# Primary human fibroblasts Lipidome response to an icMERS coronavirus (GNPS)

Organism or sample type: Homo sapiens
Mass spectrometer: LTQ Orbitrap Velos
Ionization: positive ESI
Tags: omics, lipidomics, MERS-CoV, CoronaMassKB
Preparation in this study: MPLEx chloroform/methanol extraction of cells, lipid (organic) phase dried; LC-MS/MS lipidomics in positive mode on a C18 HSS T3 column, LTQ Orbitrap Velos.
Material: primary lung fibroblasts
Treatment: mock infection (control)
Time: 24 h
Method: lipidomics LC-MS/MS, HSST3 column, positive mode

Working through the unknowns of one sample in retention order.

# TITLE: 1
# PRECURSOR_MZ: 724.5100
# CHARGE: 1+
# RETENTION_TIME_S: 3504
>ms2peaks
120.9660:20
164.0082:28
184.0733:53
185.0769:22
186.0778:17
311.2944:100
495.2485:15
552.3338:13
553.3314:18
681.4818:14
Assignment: No confident match or formula.

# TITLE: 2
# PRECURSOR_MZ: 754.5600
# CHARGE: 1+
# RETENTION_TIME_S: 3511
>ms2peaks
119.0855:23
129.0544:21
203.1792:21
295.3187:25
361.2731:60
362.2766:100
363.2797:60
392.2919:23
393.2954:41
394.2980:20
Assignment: Low-mass fragments fit 119.0855 C9H11+.

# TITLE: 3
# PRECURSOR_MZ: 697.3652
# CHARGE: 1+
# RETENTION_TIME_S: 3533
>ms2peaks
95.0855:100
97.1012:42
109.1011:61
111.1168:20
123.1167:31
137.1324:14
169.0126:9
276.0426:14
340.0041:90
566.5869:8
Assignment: Low-mass fragments fit 137.1324 C10H17+, 123.1167 C9H15+, 111.1168 C8H15+, 109.1011 C8H13+, 97.1012 C7H13+, 95.0855 C7H11+.

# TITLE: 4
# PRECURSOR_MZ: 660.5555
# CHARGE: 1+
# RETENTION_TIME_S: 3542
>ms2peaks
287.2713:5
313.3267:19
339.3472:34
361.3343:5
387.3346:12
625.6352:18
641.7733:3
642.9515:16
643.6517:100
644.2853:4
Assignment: Likely inorganic or metal-containing ion.

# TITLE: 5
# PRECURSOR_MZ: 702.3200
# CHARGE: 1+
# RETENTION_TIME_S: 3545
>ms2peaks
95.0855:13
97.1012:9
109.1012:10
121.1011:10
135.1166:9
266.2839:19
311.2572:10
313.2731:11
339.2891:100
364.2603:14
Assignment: Low-mass fragments fit 135.1166 C10H15+, 121.1011 C9H13+, 109.1012 C8H13+, 97.1012 C7H13+, 95.0855 C7H11+.

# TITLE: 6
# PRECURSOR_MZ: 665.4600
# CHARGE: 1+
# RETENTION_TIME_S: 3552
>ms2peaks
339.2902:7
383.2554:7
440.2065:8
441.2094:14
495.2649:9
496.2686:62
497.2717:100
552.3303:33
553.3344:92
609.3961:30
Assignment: Precursor loses C4H8 to 609.3961. Tentative composition C42H64O4P+. What was isolated is the M+2 isotope of that ion.

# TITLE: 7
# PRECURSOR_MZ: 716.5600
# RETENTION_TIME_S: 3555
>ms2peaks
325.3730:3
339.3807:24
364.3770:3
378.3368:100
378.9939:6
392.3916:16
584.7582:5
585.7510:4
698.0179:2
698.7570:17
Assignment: Ion C40H79NO7P+, likely [M+H]+ of C40H78NO7P; structure open. Likely class: Glycerophospholipids. A better scan would help confirm this.

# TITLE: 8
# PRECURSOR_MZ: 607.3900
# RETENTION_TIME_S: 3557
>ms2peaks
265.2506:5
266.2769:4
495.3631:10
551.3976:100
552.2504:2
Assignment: Ion C38H56O4P+, likely [M+H]+ of C38H55O4P; structure open. A better scan would help confirm this.
Candidates for C38H55O4P [M+H]+, with the chance of each: 0.11 CC(C)(C)c1ccc(OP(=O)(Oc2ccc(C(C)(C)C)cc2C(C)(C)C)Oc2ccc(C(C)(C)C)cc2C(C)(C)C)cc1 (in silico); 0.05 (2-tert-butylphenyl) bis(2,4-ditert-butylphenyl) phosphate, CC(C)(C)c1ccc(OP(=O)(Oc2ccccc2C(C)(C)C)Oc2ccc(C(C)(C)C)cc2C(C)(C)C)c(C(C)(C)C)c1; 0.84 something else

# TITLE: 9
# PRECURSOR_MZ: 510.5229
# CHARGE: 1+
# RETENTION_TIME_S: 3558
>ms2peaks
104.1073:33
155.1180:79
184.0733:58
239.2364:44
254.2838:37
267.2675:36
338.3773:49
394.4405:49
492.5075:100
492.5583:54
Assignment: Low-mass fragments fit 104.1073 C5H14NO+. Often a marker: 104.1073 (choline); isomers are possible.

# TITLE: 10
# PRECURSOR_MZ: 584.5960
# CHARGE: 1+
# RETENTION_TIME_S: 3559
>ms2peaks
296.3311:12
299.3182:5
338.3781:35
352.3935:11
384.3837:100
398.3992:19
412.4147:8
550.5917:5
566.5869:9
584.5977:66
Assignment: Tentative composition C37H78NO3+.

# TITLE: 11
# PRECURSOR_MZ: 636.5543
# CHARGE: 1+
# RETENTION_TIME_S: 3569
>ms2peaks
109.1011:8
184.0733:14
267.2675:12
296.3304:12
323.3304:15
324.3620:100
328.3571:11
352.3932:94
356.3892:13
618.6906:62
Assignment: Tentative composition C39H74NO5+.

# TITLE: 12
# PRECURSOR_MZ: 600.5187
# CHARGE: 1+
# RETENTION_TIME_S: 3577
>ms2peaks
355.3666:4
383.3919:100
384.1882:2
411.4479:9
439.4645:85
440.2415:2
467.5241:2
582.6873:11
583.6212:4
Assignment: The ion is C35H70NO6+. A better scan would help confirm this.

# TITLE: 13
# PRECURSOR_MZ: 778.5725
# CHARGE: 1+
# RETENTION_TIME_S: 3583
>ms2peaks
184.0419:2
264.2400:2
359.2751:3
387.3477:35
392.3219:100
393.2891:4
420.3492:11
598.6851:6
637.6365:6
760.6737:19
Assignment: The ion is C45H81NO7P+. Likely class: Glycerophospholipids. A better scan would help confirm this.

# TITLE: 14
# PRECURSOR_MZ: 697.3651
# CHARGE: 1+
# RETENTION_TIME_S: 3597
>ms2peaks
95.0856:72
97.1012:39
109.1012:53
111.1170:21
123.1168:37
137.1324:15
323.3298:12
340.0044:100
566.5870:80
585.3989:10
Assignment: Low-mass fragments fit 137.1324 C10H17+, 123.1168 C9H15+, 111.1170 C8H15+, 109.1012 C8H13+, 97.1012 C7H13+, 95.0856 C7H11+.

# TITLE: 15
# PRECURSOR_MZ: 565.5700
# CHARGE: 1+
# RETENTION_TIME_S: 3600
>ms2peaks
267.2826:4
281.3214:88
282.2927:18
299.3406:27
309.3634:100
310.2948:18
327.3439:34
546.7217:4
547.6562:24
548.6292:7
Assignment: The ion is C36H73N2O2+. A better scan would help confirm this.

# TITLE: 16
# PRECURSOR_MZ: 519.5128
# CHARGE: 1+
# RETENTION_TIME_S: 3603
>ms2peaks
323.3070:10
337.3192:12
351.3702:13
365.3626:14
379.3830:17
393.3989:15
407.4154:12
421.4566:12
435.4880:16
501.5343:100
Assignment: Tentative composition C35H67O2+. A better scan would help confirm this. Some main peaks are unassigned, so the spectrum may be mixed.

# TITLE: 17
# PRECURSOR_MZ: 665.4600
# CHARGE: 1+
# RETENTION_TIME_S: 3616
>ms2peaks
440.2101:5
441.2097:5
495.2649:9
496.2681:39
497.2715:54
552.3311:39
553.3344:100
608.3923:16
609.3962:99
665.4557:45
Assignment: Precursor loses C4H8 to 609.3962. Tentative composition C42H64O4P+. What was isolated is the M+2 isotope of that ion.

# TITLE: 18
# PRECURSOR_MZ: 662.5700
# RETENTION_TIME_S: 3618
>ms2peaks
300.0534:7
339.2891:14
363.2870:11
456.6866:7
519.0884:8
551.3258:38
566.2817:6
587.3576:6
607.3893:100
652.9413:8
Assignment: The ion is C41H76NO5+. Some main peaks are unassigned, so the spectrum may be mixed.

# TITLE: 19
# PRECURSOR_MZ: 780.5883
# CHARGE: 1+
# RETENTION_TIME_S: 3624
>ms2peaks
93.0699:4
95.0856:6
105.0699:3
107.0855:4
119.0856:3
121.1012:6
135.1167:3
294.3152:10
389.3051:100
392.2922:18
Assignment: Tentative composition C45H83NO7P+. A better scan would help confirm this.

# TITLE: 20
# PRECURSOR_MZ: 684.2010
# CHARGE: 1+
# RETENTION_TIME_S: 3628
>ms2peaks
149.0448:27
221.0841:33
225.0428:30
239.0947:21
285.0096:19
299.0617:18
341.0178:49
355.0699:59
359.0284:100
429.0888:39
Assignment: Likely siloxane background ion.

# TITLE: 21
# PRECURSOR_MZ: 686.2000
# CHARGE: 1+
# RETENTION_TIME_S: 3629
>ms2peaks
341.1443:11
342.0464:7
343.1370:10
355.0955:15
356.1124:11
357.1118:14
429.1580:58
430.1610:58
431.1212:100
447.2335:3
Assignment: Likely siloxane background ion. A better scan would help confirm this.

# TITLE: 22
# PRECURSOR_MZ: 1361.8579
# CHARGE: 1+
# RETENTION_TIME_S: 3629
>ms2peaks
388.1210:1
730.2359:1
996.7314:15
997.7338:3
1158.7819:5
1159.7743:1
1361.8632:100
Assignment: Precursor loses C8H13NO5 to 1158.7819. Ion C68H126N2NaO23+, likely [M+Na]+ of C68H126N2O23; structure open.
Candidates for C68H126N2O23 [M+Na]+, with the chance of each: 0.12 Gb4Cer d18:1/24:0, CCCCCCCCCCCCCC=CC(O)C(COC1OC(CO)C(OC2OC(CO)C(OC3OC(CO)C(O)C(OC4OC(CO)C(O)C(O)C4NC(C)=O)C3O)C(O)C2O)C(O)C1O)NC(=O)CCCCCCCCCCCCCCCCCCCCCCC; 0.88 something else

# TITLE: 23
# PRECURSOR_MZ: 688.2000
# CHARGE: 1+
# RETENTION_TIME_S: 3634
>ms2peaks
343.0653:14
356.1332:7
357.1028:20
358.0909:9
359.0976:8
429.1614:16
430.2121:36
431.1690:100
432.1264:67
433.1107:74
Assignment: Formula candidates: C36H34NO13+ (89% of fragment height).

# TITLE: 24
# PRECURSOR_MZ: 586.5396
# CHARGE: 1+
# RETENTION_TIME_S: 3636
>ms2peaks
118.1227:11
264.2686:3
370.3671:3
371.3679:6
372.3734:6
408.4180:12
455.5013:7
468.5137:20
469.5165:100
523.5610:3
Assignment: Tentative composition C35H72NO5+. A better scan would help confirm this.

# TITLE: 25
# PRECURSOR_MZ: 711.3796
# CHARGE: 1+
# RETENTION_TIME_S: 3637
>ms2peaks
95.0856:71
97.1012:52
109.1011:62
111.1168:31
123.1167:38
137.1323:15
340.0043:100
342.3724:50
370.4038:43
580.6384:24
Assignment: Low-mass fragments fit 137.1323 C10H17+, 123.1167 C9H15+, 111.1168 C8H15+, 109.1011 C8H13+, 97.1012 C7H13+, 95.0856 C7H11+.

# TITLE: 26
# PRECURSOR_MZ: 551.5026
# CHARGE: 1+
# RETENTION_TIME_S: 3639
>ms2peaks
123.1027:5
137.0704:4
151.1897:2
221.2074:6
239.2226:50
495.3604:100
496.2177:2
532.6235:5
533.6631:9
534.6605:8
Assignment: The ion is C35H67O4+. A better scan would help confirm this.

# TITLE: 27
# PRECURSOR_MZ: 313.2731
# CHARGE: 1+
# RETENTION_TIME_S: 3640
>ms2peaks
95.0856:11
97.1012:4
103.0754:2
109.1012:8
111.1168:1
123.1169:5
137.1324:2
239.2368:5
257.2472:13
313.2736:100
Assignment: Likely the lipid MG 16:0 (C19H38O4, [M+H-H2O]+).

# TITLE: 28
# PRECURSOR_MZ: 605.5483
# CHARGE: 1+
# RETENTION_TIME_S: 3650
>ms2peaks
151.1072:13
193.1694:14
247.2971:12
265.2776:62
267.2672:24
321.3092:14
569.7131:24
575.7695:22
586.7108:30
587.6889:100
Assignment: The ion is C39H73O4+. A better scan would help confirm this.

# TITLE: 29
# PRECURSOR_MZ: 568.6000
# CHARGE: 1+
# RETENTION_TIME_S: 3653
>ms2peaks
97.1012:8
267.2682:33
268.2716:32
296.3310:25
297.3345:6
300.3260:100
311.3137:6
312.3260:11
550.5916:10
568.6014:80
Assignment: Precursor loses H2O to 550.5916. Low-mass fragments fit 97.1012 C7H13+.

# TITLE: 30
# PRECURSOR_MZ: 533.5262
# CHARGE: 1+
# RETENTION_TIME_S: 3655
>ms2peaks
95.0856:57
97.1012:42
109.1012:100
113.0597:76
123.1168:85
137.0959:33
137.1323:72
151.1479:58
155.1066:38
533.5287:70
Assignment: Ion C36H69O2+, likely [M+H]+ of C36H68O2; structure open.

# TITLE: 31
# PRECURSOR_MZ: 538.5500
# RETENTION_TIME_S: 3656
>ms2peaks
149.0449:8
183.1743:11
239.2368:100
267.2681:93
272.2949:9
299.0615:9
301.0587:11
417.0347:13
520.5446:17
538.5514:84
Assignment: Ion C35H72NO2+, likely [M+H]+ of C35H71NO2; structure open.

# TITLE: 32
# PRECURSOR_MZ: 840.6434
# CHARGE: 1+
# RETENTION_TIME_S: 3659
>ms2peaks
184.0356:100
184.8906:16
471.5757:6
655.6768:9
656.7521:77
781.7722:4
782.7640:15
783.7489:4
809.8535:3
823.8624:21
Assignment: Tentative composition C48H91NO8P+. This ion alone may not settle the call. Some main peaks are unassigned, so the spectrum may be mixed.

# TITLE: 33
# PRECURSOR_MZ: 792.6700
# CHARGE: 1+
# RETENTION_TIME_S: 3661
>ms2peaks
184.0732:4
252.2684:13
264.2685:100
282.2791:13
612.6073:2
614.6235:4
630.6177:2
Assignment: A weak lead: HexCer 42:2;O2, C48H91NO8, [M+H-H2O]+.

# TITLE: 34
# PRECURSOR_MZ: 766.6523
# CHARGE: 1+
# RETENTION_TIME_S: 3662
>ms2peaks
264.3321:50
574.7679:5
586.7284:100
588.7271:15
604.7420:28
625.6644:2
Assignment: The ion is C46H88NO7+. A better scan would help confirm this. Some main peaks are unassigned, so the spectrum may be mixed.
